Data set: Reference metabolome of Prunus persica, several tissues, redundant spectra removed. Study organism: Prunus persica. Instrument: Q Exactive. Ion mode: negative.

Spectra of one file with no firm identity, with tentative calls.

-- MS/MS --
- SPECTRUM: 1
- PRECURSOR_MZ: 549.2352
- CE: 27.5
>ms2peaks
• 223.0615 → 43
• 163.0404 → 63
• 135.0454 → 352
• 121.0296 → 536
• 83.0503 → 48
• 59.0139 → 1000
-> Ion formula probably C28H37O11-.

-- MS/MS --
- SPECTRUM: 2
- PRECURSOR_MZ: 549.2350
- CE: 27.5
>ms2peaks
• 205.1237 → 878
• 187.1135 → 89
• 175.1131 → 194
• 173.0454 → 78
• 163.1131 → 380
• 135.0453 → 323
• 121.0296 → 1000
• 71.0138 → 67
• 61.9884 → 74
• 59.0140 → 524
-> Peaks explained: 205.1237 C13H17O2-, 163.1131 C11H15O-, 121.0296 C7H5O2-, 59.0140 C2H3O2-. Ion formula probably C28H37O11-.

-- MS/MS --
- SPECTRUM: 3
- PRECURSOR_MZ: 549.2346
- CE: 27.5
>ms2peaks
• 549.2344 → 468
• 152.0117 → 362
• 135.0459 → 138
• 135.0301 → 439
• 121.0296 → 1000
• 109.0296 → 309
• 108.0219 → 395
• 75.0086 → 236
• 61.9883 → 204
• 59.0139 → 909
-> Fragments: 135.0459 C8H7O2-, 135.0301 C4H7O5-, 121.0296 C7H5O2-, 109.0296 C6H5O2-, 75.0086 C2H3O3-, 59.0139 C2H3O2-. Ion formula probably C28H37O11-.

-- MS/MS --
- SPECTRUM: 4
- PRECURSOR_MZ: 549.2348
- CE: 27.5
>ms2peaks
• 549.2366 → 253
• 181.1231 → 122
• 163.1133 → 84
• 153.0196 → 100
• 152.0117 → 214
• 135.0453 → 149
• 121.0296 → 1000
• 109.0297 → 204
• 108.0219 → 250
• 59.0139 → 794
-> Fragment formulas: 121.0296 C7H5O2-, 59.0139 C2H3O2-. Ion formula probably C28H37O11-.

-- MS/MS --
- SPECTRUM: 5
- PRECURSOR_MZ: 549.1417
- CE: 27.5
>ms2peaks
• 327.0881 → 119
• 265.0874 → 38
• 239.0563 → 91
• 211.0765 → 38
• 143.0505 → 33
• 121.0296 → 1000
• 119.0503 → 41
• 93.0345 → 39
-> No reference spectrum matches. Formula candidates: C29H25O11- 0.27.

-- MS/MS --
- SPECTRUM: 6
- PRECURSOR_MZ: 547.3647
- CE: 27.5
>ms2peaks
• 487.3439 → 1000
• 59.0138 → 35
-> [M+CH3COO]- of C30H48O5; a weak lead is euscaphic acid, CC1CCC2(C(=O)O)CCC3(C)C(=CCC4C5(C)CC(O)C(O)C(C)(C)C5CCC43C)C2C1(C)O or something close to it. Likely class: Prenol lipids.
Ranked candidates for C30H48O5 [M+CH3COO]-: euscaphic acid, CC1CCC2(C(=O)O)CCC3(C)C(=CCC4C5(C)CC(O)C(O)C(C)(C)C5CCC43C)C2C1(C)O, p=0.36 | uncaric acid, CC1CCC2(C(=O)O)CCC3(C)C(=CCC4C5(C)CCC(O)C(C)(C)C5C(O)CC43C)C2C1(C)O, p=0.09 | none of these, p=0.55

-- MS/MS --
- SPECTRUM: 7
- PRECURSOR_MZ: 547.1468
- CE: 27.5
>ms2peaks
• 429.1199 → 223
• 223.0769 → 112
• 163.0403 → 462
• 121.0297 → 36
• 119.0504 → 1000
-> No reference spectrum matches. Formula candidates: C26H27O13- 0.58. Top candidate: [M-H]- of C26H28O13. Assuming C26H27O13-: peaks explained: 163.0403 C9H7O3-, 119.0504 C8H7O-.

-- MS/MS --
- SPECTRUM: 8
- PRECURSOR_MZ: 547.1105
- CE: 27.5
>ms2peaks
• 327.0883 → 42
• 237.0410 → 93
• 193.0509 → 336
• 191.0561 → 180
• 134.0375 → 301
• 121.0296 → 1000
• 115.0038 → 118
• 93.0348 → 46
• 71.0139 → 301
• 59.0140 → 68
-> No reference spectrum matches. Formula candidates: C25H23O14- 0.63. Top candidate: [M-H]- of C25H24O14. Assuming C25H23O14-: main product ions: 193.0509 C10H9O4-, 121.0296 C7H5O2-.
